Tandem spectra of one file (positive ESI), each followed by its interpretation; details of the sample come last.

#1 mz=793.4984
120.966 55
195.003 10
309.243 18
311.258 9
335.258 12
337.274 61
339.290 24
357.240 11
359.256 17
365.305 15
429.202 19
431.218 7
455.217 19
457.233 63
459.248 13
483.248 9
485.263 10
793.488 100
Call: Best ion formula, uncertain: C42H75NaO10P+. Retention 45.4 min.
Peaks:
  m/z 195.003 C3H9NaO6P+
  m/z 309.243 C19H33O3+
  m/z 335.258 C21H35O3+
  m/z 337.274 C21H37O3+
  m/z 339.290 C21H39O3+
  m/z 359.256 C21H36NaO3+
  m/z 429.202 C19H35NaO7P+
  m/z 455.217 C21H37NaO7P+
  m/z 457.233 C21H39NaO7P+
  m/z 459.248 C21H41NaO7P+
  m/z 483.248 C23H41NaO7P+
  m/z 485.263 C23H43NaO7P+

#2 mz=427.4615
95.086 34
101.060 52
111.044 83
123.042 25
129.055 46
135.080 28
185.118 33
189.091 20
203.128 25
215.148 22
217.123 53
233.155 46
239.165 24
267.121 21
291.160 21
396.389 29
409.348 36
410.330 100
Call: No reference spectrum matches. No confident formula. Fragments with one fitting formula: 95.086 C7H11+. Retention 44.5 min.

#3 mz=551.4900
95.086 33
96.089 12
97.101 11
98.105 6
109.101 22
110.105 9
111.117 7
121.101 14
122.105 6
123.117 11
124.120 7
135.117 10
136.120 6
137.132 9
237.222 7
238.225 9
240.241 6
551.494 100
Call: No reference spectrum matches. No confident formula. Fragments with one fitting formula: 137.132 C10H17+, 135.117 C10H15+, 123.117 C9H15+, 121.101 C9H13+, 111.117 C8H15+, 109.101 C8H13+, 97.101 C7H13+, 95.086 C7H11+. Retention 46.3 min.

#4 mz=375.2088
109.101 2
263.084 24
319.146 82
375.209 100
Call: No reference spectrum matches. Formula candidates: C21H28FN2O3+, score 0.15. Losses from the precursor: C4H8 to 319.146. Retention 44.7 min.

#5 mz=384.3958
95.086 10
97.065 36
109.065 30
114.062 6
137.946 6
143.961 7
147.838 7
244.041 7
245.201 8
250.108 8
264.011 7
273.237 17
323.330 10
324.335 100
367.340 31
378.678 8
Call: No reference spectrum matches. No confident formula. Fragments with one fitting formula: 109.065 C7H9O+, 95.086 C7H11+. Retention 44.2 min.

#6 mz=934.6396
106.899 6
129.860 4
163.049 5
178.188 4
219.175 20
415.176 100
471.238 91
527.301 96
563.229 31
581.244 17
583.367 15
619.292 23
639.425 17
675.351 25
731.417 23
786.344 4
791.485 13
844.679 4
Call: [M+NH4]+ of C56H84O10; best candidate, uncertain: CC(C)(C)c1cc(CCC(=O)OCC(CO)(COC(=O)CCc2cc(C(C)(C)C)c(O)c(C(C)(C)C)c2)COC(=O)CCc2cc(C(C)(C)C)c(O)c(C(C)(C)C)c2)cc(C(C)(C)C)c1O. Retention 45.9 min.
Peaks:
  m/z 219.175 C15H23O+
  m/z 415.176 C23H27O7+
  m/z 471.238 C27H35O7+
  m/z 527.301 C31H43O7+
  m/z 639.425 C39H59O7+
Possible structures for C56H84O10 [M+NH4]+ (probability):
  CC(C)(C)c1cc(CCC(=O)OCC(CO)(COC(=O)CCc2cc(C(C)(C)C)c(O)c(C(C)(C)C)c2)COC(=O)CCc2cc(C(C)(C)C)c(O)c(C(C)(C)C)c2)cc(C(C)(C)C)c1O: 0.69
  something else: 0.31

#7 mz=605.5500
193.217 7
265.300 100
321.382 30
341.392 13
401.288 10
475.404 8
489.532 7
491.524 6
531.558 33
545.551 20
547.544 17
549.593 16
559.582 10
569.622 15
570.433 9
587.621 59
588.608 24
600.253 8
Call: Composition C39H73O4+; not identified further. A better scan would help confirm this. Retention 43.8 min.

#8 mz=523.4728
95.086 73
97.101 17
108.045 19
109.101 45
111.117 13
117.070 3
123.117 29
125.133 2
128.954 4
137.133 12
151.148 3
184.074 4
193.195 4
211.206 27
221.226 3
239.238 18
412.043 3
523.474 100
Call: Best ion formula, uncertain: C33H63O4+. Retention 44.9 min.
Peaks:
  m/z 95.086 C7H11+
  m/z 97.101 C7H13+
  m/z 109.101 C8H13+
  m/z 111.117 C8H15+
  m/z 117.070 C9H9+
  m/z 123.117 C9H15+
  m/z 137.133 C10H17+
  m/z 151.148 C11H19+
  m/z 193.195 C14H25+
  m/z 211.206 C14H27O+
  m/z 239.238 C16H31O+
  m/z 523.474 C33H63O4+ precursor

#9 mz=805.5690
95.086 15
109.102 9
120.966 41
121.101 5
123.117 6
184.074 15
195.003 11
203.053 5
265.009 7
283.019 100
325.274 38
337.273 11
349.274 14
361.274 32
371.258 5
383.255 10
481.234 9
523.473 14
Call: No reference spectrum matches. No confident formula. Fragments with one fitting formula: 123.117 C9H15+, 121.101 C9H13+, 109.102 C8H13+, 95.086 C7H11+. Retention 45.4 min.

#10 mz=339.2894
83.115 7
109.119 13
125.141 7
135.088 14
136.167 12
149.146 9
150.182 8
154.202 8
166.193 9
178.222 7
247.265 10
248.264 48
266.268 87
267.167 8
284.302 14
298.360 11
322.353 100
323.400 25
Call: Composition C21H39O3+; not identified further. A better scan would help confirm this. Some main peaks are unassigned, so the spectrum may be mixed. Retention 45.6 min.

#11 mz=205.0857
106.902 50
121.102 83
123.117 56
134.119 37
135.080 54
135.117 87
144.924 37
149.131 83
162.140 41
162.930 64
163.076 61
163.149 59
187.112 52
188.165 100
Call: Best ion formula, uncertain: C12H13O3+. The call may need more than this one scan. Retention 43.5 min.

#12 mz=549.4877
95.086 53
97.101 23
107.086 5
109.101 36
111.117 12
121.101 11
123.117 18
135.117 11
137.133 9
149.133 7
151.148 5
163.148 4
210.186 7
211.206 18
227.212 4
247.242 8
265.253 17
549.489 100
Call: Ion C35H65O4+, likely [M+H-H2O]+ of C35H66O5; structure open. Class: Glycerolipids. Retention 45.5 min.
Peaks:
  m/z 95.086 C7H11+
  m/z 97.101 C7H13+
  m/z 107.086 C8H11+
  m/z 109.101 C8H13+
  m/z 111.117 C8H15+
  m/z 121.101 C9H13+
  m/z 123.117 C9H15+
  m/z 135.117 C10H15+
  m/z 137.133 C10H17+
  m/z 149.133 C11H17+
  m/z 151.148 C11H19+
  m/z 163.148 C12H19+
  m/z 211.206 C14H27O+
  m/z 247.242 C18H31+
  m/z 265.253 C18H33O+
  m/z 549.489 C35H65O4+ precursor

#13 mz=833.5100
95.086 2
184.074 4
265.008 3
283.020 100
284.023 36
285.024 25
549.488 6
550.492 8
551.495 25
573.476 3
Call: Best ion formula, uncertain: C41H79NaO13P+. Class: Glycerophospholipids. Retention 46.6 min.
Peaks:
  m/z 283.020 C6H13NaO9P+

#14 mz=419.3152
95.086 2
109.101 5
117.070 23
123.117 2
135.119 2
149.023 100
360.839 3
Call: Tentatively Diisononyl phthalate, CC(C)CCCCCCOC(=O)c1ccccc1C(=O)OCCCCCCC(C)C or a related isomer (C26H42O4, [M+H]+). Retention 46.4 min.
Peaks:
  m/z 109.101 C8H13+
  m/z 117.070 C9H9+
  m/z 149.023 C8H5O3+
Possible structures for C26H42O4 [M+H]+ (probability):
  Diisononyl phthalate, CC(C)CCCCCCOC(=O)c1ccccc1C(=O)OCCCCCCC(C)C: 0.59
  Octyl decyl phthalate, CCCCCCCCCCOC(=O)c1ccccc1C(=O)OCCCCCCCC: 0.03
  Dinonyl phthalate, CCCCCCCCCOC(=O)c1ccccc1C(=O)OCCCCCCCCC: 0.03
  something else: 0.35

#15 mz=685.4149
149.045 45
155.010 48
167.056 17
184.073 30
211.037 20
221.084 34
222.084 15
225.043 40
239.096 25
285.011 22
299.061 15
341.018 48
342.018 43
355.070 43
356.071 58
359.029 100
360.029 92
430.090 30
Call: Reads as siloxane background ion. Retention 43.6 min.

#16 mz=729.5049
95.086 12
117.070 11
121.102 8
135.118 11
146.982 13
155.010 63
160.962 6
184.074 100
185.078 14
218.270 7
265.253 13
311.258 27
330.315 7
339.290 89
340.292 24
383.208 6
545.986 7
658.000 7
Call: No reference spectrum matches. No confident formula. Fragments with one fitting formula: 135.118 C10H15+, 121.102 C9H13+, 117.070 C9H9+, 95.086 C7H11+. Retention 46.2 min.

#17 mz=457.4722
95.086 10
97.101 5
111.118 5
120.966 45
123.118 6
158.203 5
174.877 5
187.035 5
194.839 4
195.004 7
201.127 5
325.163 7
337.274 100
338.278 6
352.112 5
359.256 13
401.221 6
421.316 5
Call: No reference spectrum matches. No confident formula. Fragments with one fitting formula: 123.118 C9H15+, 95.086 C7H11+. Retention 44.4 min.

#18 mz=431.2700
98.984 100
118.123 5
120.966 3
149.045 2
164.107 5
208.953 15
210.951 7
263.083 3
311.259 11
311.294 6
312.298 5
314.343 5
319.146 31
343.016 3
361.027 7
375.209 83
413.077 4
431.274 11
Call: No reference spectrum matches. No confident formula. Losses from the precursor: C4H8 to 375.209. Fragments with one fitting formula: 118.123 C6H16NO+. Retention 44.7 min.

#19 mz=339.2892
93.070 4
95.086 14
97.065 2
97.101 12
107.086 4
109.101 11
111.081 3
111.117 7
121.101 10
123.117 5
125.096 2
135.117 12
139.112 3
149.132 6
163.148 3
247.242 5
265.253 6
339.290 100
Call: Ion C21H39O3+, likely [M+H-H2O]+ of C21H40O4; structure open. Retention 46.0 min.
Peaks:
  m/z 93.070 C7H9+
  m/z 95.086 C7H11+
  m/z 97.065 C6H9O+
  m/z 97.101 C7H13+
  m/z 107.086 C8H11+
  m/z 109.101 C8H13+
  m/z 111.081 C7H11O+
  m/z 111.117 C8H15+
  m/z 121.101 C9H13+
  m/z 123.117 C9H15+
  m/z 125.096 C8H13O+
  m/z 135.117 C10H15+
  m/z 139.112 C9H15O+
  m/z 149.132 C11H17+ (C10H22O3 lost)
  m/z 163.148 C12H19+ (C9H20O3 lost)
  m/z 247.242 C18H31+ (C3H8O3 lost)
  m/z 265.253 C18H33O+ (C3H6O2 lost)
  m/z 339.290 C21H39O3+ precursor

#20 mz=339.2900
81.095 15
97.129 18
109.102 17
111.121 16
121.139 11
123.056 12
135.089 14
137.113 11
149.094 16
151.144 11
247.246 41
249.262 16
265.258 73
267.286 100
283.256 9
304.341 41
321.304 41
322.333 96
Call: Composition C21H39O3+; not identified further. A better scan would help confirm this. Some main peaks are unassigned, so the spectrum may be mixed. Retention 44.1 min.

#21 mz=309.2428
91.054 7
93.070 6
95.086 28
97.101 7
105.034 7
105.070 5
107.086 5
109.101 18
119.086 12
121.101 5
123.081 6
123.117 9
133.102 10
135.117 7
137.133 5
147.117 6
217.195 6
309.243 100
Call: A weak lead: MG 16:2, C19H34O4, [M+H-H2O]+. Retention 43.8 min.
Peaks:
  m/z 91.054 C7H7+
  m/z 93.070 C7H9+
  m/z 95.086 C7H11+
  m/z 97.101 C7H13+
  m/z 105.034 C7H5O+
  m/z 105.070 C8H9+
  m/z 107.086 C8H11+
  m/z 109.101 C8H13+
  m/z 119.086 C9H11+ (C10H22O3 lost)
  m/z 121.101 C9H13+ (C10H20O3 lost)
  m/z 123.081 C8H11O+ (C11H22O2 lost)
  m/z 123.117 C9H15+ (C10H18O3 lost)
  m/z 133.102 C10H13+ (C9H20O3 lost)
  m/z 135.117 C10H15+ (C9H18O3 lost)
  m/z 137.133 C10H17+ (C9H16O3 lost)
  m/z 147.117 C11H15+ (C8H18O3 lost)
  m/z 217.195 C16H25+ (C3H8O3 lost)
  m/z 309.243 C19H33O3+ precursor

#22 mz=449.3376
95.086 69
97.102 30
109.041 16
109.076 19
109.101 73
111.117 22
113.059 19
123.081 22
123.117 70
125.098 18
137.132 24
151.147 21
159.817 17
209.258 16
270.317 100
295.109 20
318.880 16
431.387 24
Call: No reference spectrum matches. Formula candidates: C26H45N2O4+, score 0.41. Fragments with one fitting formula: 137.132 C10H17+, 123.117 C9H15+, 111.117 C8H15+, 109.101 C8H13+, 109.076 C6H9N2+, 97.102 C7H13+, 95.086 C7H11+. Retention 44.6 min.

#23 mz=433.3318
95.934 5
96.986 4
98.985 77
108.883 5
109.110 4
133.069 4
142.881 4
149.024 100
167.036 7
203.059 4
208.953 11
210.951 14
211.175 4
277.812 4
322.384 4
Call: Best ion formula, uncertain: C27H45O4+. Retention 45.7 min.

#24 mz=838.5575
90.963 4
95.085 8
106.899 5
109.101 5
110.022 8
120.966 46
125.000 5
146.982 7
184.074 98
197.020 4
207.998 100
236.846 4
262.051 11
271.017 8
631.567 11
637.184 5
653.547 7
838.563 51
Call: A weak lead: PS 40:5, C46H80NO10P, [M+H]+. A better scan would help confirm this. Retention 46.5 min.
Peaks:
  m/z 95.085 C7H11+
  m/z 109.101 C8H13+
  m/z 125.000 C2H6O4P+
  m/z 184.074 C5H15NO4P+
  m/z 271.017 C14H8O4P+
  m/z 631.567 C41H75O4+
  m/z 838.563 C46H81NO10P+ precursor

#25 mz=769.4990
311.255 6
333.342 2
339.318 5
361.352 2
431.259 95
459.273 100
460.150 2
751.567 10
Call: Best ion formula, uncertain: C40H75NaO10P+. This ion alone may not settle the call. Retention 45.9 min.

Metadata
Organism: Homo sapiens
Acquired on: LTQ Orbitrap Velos
Material: primary human airway epithelial cells
Method: lipidomics, positive mode, LC-MS/MS, LTQ Orbitrap Velos
Time: 0 h
Treatment: mock infection
Extract: MPLEx chloroform/methanol, lipid phase
Data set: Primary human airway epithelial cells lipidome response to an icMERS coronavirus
